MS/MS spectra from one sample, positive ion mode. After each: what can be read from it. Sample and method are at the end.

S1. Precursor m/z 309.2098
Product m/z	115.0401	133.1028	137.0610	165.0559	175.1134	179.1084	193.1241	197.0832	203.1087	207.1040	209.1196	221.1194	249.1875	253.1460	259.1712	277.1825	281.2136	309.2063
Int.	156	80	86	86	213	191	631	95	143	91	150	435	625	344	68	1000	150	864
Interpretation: Precursor loses CH4O to 277.1825, C4H8 to 253.1460, C2H4O2 to 249.1875. Formula candidates: C18H29O4+ (score 0.66, explains 96%). If C18H29O4+: peaks explained: 281.2136 C17H29O3+, 277.1825 C17H25O3+, 259.1712 C17H23O2+, 253.1460 C14H21O4+, 249.1875 C16H25O2+, 221.1194 C13H17O3+, 209.1196 C12H17O3+, 207.1040 C12H15O3+, 197.0832 C10H13O4+, 193.1241 C12H17O2+, 179.1084 C11H15O2+, 175.1134 C12H15O+, 165.0559 C9H9O3+, 137.0610 C8H9O2+, 133.1028 C10H13+, 115.0401 C5H7O3+. It comes off at 19.9 min.

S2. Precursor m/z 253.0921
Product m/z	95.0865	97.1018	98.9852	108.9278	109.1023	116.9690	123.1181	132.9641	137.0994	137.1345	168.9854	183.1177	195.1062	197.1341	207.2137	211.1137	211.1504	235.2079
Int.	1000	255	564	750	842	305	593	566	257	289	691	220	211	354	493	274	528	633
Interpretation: Fragments with one fitting formula: 123.1181 C9H15+, 109.1023 C8H13+, 95.0865 C7H11+. It comes off at 21.1 min.

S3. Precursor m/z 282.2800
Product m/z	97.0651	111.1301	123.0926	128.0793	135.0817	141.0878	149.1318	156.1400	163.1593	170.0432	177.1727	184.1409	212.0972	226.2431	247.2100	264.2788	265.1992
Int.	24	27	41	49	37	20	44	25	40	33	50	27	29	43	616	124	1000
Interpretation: Composition C18H36NO+; not identified further. A better scan would help confirm this. Some main peaks are unassigned, so the spectrum may be mixed. It comes off at 23.4 min.

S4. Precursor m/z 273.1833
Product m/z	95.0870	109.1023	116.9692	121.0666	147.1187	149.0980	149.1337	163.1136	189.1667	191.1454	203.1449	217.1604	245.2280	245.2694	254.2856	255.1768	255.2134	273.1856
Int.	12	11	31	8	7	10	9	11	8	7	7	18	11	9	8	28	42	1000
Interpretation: Fragments with one fitting formula: 163.1136 C11H15O+, 149.1337 C11H17+, 149.0980 C10H13O+, 147.1187 C11H15+, 121.0666 C8H9O+, 109.1023 C8H13+, 95.0870 C7H11+. It comes off at 21.4 min.

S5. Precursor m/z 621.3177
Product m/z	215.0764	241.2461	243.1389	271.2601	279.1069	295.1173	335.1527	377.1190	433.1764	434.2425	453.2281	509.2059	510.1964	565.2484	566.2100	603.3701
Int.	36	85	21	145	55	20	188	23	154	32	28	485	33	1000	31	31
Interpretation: Composition C33H51O7P2+; not identified further. A better scan would help confirm this. It comes off at 21.0 min.

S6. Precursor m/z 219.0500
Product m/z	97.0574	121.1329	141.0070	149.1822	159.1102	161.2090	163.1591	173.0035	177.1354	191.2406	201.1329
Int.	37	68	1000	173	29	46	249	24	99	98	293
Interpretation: Ion formula probably C12H11O2S+. A better scan would help confirm this. Some main peaks are unassigned, so the spectrum may be mixed. It comes off at 23.2 min.

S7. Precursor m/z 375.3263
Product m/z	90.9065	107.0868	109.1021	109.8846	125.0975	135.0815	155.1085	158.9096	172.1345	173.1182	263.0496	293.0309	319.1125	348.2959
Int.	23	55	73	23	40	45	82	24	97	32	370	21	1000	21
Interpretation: Fragments with one fitting formula: 155.1085 C9H15O2+, 109.1021 C8H13+, 107.0868 C8H11+. It comes off at 22.3 min.

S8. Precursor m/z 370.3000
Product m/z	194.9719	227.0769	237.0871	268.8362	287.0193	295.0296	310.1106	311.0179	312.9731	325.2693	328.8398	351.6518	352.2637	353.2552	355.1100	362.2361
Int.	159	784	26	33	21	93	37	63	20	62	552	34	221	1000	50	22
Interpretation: Ion formula probably C21H40NO4+. A better scan would help confirm this. Some main peaks are unassigned, so the spectrum may be mixed. It comes off at 21.5 min.

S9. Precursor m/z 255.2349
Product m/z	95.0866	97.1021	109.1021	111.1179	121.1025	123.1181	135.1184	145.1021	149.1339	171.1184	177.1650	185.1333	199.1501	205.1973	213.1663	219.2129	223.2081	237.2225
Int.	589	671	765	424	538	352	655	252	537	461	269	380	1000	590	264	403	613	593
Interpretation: Precursor loses CH4O to 223.2081, 2 H2O to 219.2129. Fragments with one fitting formula: 123.1181 C9H15+, 111.1179 C8H15+, 95.0866 C7H11+. It comes off at 22.4 min.

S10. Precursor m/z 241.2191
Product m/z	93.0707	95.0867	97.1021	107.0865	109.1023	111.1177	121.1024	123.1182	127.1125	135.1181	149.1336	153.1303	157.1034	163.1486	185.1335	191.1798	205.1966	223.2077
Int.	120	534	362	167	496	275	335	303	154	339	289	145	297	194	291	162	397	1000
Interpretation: Precursor loses H2O to 223.2077. Formula candidates: C15H29O2+ (score 0.90, explains 68%). If C15H29O2+: main product ions: 223.2077 C15H27O+, 205.1966 C15H25+, 127.1125 C8H15O+, 123.1182 C9H15+, 121.1024 C9H13+, 111.1177 C8H15+, 109.1023 C8H13+, 107.0865 C8H11+, 97.1021 C7H13+, 95.0867 C7H11+, 93.0707 C7H9+. It comes off at 20.3 min.

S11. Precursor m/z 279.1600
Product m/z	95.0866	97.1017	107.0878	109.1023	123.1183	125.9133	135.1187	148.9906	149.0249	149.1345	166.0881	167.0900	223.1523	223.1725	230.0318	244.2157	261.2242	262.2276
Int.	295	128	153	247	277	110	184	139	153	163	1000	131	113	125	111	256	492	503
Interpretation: Fragments with one fitting formula: 149.1345 C11H17+, 135.1187 C10H15+, 123.1183 C9H15+, 109.1023 C8H13+, 97.1017 C7H13+, 95.0866 C7H11+. It comes off at 21.5 min.

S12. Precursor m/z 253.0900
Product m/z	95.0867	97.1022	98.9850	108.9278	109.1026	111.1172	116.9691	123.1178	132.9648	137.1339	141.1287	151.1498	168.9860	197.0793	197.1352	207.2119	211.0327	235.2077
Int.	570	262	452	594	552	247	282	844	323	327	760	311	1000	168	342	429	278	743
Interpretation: Fragments with one fitting formula: 123.1178 C9H15+, 111.1172 C8H15+, 109.1026 C8H13+, 97.1022 C7H13+, 95.0867 C7H11+. It comes off at 18.4 min.

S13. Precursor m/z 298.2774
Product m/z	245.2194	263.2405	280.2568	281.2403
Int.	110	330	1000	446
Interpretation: Ion formula probably C18H36NO2+. Some main peaks are unassigned, so the spectrum may be mixed. It comes off at 19.6 min.

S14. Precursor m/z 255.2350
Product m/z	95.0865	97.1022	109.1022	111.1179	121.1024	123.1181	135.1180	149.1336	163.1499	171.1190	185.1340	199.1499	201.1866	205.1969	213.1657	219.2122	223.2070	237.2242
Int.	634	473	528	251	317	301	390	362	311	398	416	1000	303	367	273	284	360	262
label	C7H11+ (C9H20O2 lost)	C7H13+ (C9H18O2 lost)	C8H13+ (C8H18O2 lost)	C8H15+ (C8H16O2 lost)	C9H13+ (C7H18O2 lost)	C9H15+ (C7H16O2 lost)	C10H15+ (C6H16O2 lost)	-	-	-	-	-	C12H25O2+ (C4H6 lost)	C15H25+ (CH6O2 lost)	-	C16H27+ (2 H2O lost)	C15H27O+ (CH4O lost)	C16H29O+ (H2O lost)
Interpretation: Ion formula probably C16H31O2+. This spectrum alone may not be enough to confirm it. Confidence 0.63. It comes off at 20.8 min.

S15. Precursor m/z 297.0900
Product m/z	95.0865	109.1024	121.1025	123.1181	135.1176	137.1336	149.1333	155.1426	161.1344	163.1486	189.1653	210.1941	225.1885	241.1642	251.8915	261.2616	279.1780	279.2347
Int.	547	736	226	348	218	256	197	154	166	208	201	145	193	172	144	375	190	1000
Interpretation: Fragments with one fitting formula: 161.1344 C12H17+, 149.1333 C11H17+, 137.1336 C10H17+, 135.1176 C10H15+, 123.1181 C9H15+, 121.1025 C9H13+, 109.1024 C8H13+, 95.0865 C7H11+. It comes off at 19.8 min.

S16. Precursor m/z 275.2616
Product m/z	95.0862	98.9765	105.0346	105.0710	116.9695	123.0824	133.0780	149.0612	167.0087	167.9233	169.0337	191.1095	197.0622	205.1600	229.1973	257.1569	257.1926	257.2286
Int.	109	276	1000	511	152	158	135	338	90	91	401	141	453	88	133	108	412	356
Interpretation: No confident match or formula. It comes off at 18.3 min.

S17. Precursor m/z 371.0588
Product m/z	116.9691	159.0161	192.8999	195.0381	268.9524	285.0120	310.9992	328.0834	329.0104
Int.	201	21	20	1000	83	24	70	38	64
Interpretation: Likely metal adduct ion. Confidence 0.78. It comes off at 20.5 min.

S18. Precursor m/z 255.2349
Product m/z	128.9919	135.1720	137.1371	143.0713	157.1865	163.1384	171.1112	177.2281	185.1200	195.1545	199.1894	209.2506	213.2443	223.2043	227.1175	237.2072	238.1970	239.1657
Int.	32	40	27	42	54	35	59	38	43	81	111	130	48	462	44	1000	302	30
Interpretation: Composition C16H31O2+; not identified further. A better scan would help confirm this. Some main peaks are unassigned, so the spectrum may be mixed. It comes off at 23.6 min.

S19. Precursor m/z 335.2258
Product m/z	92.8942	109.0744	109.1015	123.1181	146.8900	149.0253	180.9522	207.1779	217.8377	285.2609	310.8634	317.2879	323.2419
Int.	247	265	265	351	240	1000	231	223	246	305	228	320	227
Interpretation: Fragments with one fitting formula: 123.1181 C9H15+, 109.1015 C8H13+. It comes off at 23.7 min.

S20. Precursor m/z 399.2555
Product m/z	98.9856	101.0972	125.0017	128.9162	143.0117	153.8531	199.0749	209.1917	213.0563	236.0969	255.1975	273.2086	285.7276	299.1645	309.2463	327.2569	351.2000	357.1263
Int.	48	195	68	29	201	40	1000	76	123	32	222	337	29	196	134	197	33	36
label	H4O4P+	C6H13O+	C2H6O4P+	-	C2H8O5P+	-	C6H16O5P+	C14H25O+ (C4H15O6P lost)	-	-	C15H27O3+ (C3H13O4P lost)	C15H29O4+ (C3H11O3P lost)	-	C12H28O6P+ (C6H12O lost)	-	-	-	-
Interpretation: Likely Tri(butoxyethyl)phosphate, CCCCOCCOP(=O)(OCCOCCCC)OCCOCCCC or a close isomer (C18H39O7P, [M+H]+). Class: Organic phosphoric acids and derivatives. Confidence 0.82. It comes off at 18.4 min.
Structure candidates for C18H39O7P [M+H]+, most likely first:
0.42 Tri(butoxyethyl)phosphate, CCCCOCCOP(=O)(OCCOCCCC)OCCOCCCC
0.58 something else

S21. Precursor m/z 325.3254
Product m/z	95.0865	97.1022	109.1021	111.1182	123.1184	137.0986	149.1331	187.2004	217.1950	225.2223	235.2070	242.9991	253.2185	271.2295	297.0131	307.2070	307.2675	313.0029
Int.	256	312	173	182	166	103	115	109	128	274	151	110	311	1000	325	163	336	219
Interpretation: Fragments with one fitting formula: 123.1184 C9H15+, 111.1182 C8H15+, 109.1021 C8H13+, 97.1022 C7H13+, 95.0865 C7H11+. It comes off at 19.9 min.

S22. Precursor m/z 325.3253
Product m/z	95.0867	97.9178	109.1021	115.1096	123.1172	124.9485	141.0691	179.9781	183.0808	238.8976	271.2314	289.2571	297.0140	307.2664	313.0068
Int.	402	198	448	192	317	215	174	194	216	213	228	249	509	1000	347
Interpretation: Fragments with one fitting formula: 109.1021 C8H13+, 95.0867 C7H11+. It comes off at 20.9 min.

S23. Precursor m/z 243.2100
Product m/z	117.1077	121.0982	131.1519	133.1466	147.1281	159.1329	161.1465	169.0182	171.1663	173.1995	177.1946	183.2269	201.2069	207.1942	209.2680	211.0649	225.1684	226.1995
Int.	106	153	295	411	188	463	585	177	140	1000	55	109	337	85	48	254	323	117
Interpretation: No annotation. It comes off at 22.1 min.

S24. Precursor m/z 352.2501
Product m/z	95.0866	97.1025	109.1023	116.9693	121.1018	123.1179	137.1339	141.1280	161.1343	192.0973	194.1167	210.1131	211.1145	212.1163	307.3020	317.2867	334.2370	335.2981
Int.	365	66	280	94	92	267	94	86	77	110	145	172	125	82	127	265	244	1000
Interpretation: Fragments with one fitting formula: 161.1343 C12H17+, 137.1339 C10H17+, 123.1179 C9H15+, 121.1018 C9H13+, 109.1023 C8H13+, 97.1025 C7H13+, 95.0866 C7H11+. It comes off at 22.4 min.

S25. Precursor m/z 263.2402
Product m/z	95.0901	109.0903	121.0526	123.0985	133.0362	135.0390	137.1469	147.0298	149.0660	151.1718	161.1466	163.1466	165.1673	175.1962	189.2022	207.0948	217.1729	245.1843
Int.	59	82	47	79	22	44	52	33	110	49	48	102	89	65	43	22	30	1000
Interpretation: Composition C18H31O+; not identified further. A better scan would help confirm this. Some main peaks are unassigned, so the spectrum may be mixed. It comes off at 22.4 min.

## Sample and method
Organism: Mus musculus
Instrument: LTQ Orbitrap Velos
Study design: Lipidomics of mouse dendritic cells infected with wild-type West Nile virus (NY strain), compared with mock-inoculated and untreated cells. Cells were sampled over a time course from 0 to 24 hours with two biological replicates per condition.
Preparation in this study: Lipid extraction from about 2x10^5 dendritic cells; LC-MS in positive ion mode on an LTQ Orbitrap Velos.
Time: 4 h
Method: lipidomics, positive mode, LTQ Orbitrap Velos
Material: dendritic cells
Treatment: West Nile virus wild type (WNV-NY)
Dataset: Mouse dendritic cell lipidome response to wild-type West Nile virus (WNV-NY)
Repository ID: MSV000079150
